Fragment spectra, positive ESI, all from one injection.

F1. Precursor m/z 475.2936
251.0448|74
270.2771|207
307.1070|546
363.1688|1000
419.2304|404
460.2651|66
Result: C28H44O4P+; most likely C28H43O4P as [M+H]+. No structure assigned. Eluted at 1734 s.
Candidates for C28H43O4P [M+H]+, with the chance of each: 0.35 bis(2,4-ditert-butylphenyl) hydrogen phosphate, CC(C)(C)c1ccc(OP(=O)(O)Oc2ccc(C(C)(C)C)cc2C(C)(C)C)c(C(C)(C)C)c1; 0.06 bis(3,5-ditert-butyl-4-hydroxyphenyl)phosphinic acid, CC(C)(C)c1cc(P(=O)(O)c2cc(C(C)(C)C)c(O)c(C(C)(C)C)c2)cc(C(C)(C)C)c1O; 0.05 CC(C)(C)c1cc(-c2cc(C(C)(C)C)cc(C(C)(C)C)c2OP(O)O)c(O)c(C(C)(C)C)c1; 0.05 bis(3,5-ditert-butylphenyl) hydrogen phosphate, CC(C)(C)c1cc(OP(=O)(O)Oc2cc(C(C)(C)C)cc(C(C)(C)C)c2)cc(C(C)(C)C)c1; 0.04 CC(C)(C)c1cc(OPOc2cc(C(C)(C)C)c(O)c(C(C)(C)C)c2)cc(C(C)(C)C)c1O (in silico); 0.45 not listed
Annotated peaks: 419.2304 C24H36O4P+ (C4H8 lost); 363.1688 C20H28O4P+ (C8H16 lost); 307.1070 C16H20O4P+ (C12H24 lost); 251.0448 C12H12O4P+

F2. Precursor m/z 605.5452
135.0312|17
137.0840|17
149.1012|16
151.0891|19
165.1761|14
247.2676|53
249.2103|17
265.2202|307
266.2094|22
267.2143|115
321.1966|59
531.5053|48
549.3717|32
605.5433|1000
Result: Ion formula C39H73O4+; adduct and structure open. This scan alone may not settle the call. Eluted at 1742 s.

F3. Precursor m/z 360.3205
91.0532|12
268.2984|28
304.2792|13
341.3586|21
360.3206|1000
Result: Probably FA 22:1 amide, C22H43NO, as [M+Na]+. This ion alone may not settle the call. Eluted at 1743 s.
Annotated peaks: 360.3206 precursor; 268.2984 C18H38N+ (C4H5NaO lost); 91.0532 C7H7+

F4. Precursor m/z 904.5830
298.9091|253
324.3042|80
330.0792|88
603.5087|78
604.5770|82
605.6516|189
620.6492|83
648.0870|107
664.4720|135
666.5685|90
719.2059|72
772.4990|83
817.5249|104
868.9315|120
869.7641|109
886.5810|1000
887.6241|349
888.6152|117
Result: Tentative composition C47H87NO13P+. This scan alone may not settle the call. Eluted at 1794 s.

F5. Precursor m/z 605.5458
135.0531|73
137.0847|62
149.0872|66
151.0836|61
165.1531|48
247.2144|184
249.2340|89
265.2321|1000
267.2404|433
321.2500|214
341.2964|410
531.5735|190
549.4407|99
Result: Ion formula C39H73O4+; adduct and structure open. This scan alone may not settle the call. Eluted at 1804 s.

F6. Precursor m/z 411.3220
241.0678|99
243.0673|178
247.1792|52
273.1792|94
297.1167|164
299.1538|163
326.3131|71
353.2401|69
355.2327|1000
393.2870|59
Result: Ion formula C28H43O2+; adduct and structure open. This scan alone may not settle the call. Some main peaks are unassigned, so the spectrum may be mixed. Eluted at 1792 s.

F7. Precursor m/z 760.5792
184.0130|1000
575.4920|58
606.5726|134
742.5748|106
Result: Tentative composition C42H83NO8P+. This scan alone may not settle the call. Eluted at 1784 s.

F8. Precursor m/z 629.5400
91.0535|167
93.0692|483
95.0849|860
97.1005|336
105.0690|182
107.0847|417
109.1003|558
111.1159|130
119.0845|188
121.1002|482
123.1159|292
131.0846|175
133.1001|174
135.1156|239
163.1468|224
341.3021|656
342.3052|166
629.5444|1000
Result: Formula candidates: C36H73N2O6+ 0.69. If C36H73N2O6+: assigned ions: 341.3021 C21H41O3+, 163.1468 C12H19+, 135.1156 C10H15+, 133.1001 C10H13+, 131.0846 C10H11+, 123.1159 C9H15+, 121.1002 C9H13+, 119.0845 C9H11+, 111.1159 C8H15+, 109.1003 C8H13+, 107.0847 C8H11+, 105.0690 C8H9+, 97.1005 C7H13+, 95.0849 C7H11+, 93.0692 C7H9+, 91.0535 C7H7+. Eluted at 1771 s.

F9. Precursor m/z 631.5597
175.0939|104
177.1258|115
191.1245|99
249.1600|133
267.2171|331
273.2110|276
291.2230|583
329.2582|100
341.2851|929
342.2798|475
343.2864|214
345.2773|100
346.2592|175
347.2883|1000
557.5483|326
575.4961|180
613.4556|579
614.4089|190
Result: Ion formula C41H75O4+; adduct and structure open. This scan alone may not settle the call. Eluted at 1753 s.

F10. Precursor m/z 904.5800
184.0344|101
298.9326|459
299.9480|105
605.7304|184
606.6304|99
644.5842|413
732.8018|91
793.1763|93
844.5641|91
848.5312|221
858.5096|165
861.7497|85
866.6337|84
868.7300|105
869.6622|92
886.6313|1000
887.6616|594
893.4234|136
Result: Tentative composition C47H87NO13P+. This scan alone may not settle the call. Some main peaks are unassigned, so the spectrum may be mixed. Eluted at 1733 s.

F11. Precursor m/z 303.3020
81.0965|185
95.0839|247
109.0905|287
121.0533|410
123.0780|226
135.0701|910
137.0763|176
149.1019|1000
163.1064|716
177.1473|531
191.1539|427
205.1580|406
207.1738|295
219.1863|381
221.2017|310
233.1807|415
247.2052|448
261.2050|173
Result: Ion formula C22H39+; adduct and structure open. This scan alone may not settle the call. Some main peaks are unassigned, so the spectrum may be mixed. Eluted at 1743 s.

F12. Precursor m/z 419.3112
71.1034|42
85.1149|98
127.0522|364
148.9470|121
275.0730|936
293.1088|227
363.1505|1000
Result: Ion formula C26H43O4+; adduct and structure open. This scan alone may not settle the call. Some main peaks are unassigned, so the spectrum may be mixed. Eluted at 1767 s.

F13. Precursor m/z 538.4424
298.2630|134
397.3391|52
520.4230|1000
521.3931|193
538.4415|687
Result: Tentative composition C32H60NO5+. This scan alone may not settle the call. Some main peaks are unassigned, so the spectrum may be mixed. Eluted at 1787 s.

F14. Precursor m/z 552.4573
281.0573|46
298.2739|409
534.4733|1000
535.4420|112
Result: Tentative composition C33H62NO5+. This scan alone may not settle the call. Eluted at 1742 s.

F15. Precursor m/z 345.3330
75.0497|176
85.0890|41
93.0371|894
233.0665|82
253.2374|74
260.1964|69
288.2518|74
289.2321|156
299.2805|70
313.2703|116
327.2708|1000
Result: Tentative composition C21H45O3+. This scan alone may not settle the call. Some main peaks are unassigned, so the spectrum may be mixed. Eluted at 1727 s.

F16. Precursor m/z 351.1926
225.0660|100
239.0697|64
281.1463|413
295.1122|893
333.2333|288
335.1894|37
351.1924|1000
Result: Ion formula C23H27O3+; adduct and structure open. This scan alone may not settle the call. Some main peaks are unassigned, so the spectrum may be mixed. Eluted at 1788 s.

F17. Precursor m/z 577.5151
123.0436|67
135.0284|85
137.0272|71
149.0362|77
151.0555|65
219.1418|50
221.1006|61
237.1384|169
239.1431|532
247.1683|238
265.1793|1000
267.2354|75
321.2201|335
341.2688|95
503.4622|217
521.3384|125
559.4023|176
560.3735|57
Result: Ion formula C37H69O4+; adduct and structure open. This scan alone may not settle the call. Eluted at 1734 s.

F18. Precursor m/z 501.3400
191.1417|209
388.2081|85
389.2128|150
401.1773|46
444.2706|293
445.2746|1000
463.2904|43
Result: Formula candidates: C27H49O8+ 0.13. Eluted at 1715 s.

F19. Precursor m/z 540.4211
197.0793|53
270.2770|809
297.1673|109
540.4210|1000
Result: Tentative composition C31H58NO6+. This scan alone may not settle the call. Eluted at 1744 s.
Annotated peaks: 540.4210 precursor; 297.1673 C16H25O5+; 270.2770 C17H36NO+; 197.0793 C10H13O4+

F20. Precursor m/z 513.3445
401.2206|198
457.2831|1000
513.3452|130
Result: Tentative composition C32H50O3P+. Eluted at 1759 s.
Candidates for C32H49O3P [M+H]+, with the chance of each: 0.12 CC(C)COp1oc2c(C(C)(C)C)cc(C(C)(C)C)cc2c2cc(C(C)(C)C)cc(C(C)(C)C)c2o1; 0.08 CCCCOp1oc2c(C(C)(C)C)cc(C(C)(C)C)cc2c2cc(C(C)(C)C)cc(C(C)(C)C)c2o1 (in silico); 0.04 CC(C)COp1oc2c(CC(C)C)cc(CC(C)C)cc2c2cc(CC(C)C)cc(CC(C)C)c2o1; 0.76 not listed
Annotated peaks: 513.3452 precursor; 457.2831 C28H42O3P+ (C4H8 lost); 401.2206 C24H34O3P+ (C8H16 lost)

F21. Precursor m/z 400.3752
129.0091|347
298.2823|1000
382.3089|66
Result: Tentative composition C24H50NO3+. This scan alone may not settle the call. Some main peaks are unassigned, so the spectrum may be mixed. Eluted at 1740 s.

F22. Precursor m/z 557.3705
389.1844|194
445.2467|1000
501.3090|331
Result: Mass differences fit C4H8 to 501.3090. Formula candidates: C34H54O4P+ 0.42. Eluted at 1744 s.

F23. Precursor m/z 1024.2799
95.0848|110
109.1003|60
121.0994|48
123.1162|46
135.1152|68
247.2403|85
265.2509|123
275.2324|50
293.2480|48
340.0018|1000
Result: Fragments with one fitting formula: 135.1152 C10H15+, 109.1003 C8H13+, 95.0848 C7H11+. Eluted at 1747 s.

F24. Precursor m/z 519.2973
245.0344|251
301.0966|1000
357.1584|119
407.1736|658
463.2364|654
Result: Mass differences fit C4H8 to 463.2364. Formula candidates: C33H44O3P+ 0.40. Eluted at 1755 s.

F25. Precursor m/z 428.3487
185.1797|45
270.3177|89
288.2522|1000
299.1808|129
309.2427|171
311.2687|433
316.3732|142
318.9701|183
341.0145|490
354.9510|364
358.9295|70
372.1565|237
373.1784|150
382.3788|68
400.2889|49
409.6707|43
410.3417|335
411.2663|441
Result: Tentative composition C28H46NO2+. This scan alone may not settle the call. Some main peaks are unassigned, so the spectrum may be mixed. Eluted at 1801 s.

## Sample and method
Organism or sample type: Homo sapiens
Instrument: LTQ Orbitrap Velos
Preparation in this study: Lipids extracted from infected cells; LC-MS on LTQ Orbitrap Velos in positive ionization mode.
Sample metadata: dose: MOI 5; treatment: icSARS-CoV delta ORF6 mutant infection; material: cells; time: 12 h post-infection; strain: 2B4; method: lipidomics, positive ionization, LTQ Orbitrap Velos
Data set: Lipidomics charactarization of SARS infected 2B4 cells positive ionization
